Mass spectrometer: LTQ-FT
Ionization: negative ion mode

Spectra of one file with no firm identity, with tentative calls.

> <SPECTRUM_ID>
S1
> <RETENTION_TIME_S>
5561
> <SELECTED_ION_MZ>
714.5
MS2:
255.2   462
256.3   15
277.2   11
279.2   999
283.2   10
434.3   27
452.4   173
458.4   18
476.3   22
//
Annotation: Ion formula probably C39H73NO8P-. This spectrum alone may not be enough to confirm it.

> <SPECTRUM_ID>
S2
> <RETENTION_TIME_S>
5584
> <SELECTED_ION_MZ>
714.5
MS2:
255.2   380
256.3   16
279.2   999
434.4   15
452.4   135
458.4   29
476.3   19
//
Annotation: Ion formula probably C39H73NO8P-. This spectrum alone may not be enough to confirm it.

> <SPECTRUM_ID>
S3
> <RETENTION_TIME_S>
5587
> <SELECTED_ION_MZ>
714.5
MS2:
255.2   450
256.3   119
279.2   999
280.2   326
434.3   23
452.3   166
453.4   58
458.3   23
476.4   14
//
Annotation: Ion formula probably C39H73NO8P-. This spectrum alone may not be enough to confirm it.

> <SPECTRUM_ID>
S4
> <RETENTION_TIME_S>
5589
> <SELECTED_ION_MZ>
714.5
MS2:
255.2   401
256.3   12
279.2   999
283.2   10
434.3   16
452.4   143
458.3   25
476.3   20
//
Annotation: Ion formula probably C39H73NO8P-. This spectrum alone may not be enough to confirm it.

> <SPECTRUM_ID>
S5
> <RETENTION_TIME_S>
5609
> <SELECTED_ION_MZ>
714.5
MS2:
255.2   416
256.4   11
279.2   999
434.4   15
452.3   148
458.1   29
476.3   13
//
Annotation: Ion formula probably C39H73NO8P-. This spectrum alone may not be enough to confirm it.

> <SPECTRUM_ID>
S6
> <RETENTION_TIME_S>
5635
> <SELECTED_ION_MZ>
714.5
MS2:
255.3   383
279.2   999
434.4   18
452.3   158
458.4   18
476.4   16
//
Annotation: Ion formula probably C39H73NO8P-. This spectrum alone may not be enough to confirm it.

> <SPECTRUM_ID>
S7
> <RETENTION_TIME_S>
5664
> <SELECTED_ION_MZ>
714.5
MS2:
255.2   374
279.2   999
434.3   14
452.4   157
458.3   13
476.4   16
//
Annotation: Ion formula probably C39H73NO8P-. This spectrum alone may not be enough to confirm it.

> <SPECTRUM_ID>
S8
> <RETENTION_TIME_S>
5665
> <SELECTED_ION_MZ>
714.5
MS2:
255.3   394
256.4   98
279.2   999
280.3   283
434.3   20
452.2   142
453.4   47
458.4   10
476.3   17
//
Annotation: Ion formula probably C39H73NO8P-. This spectrum alone may not be enough to confirm it.
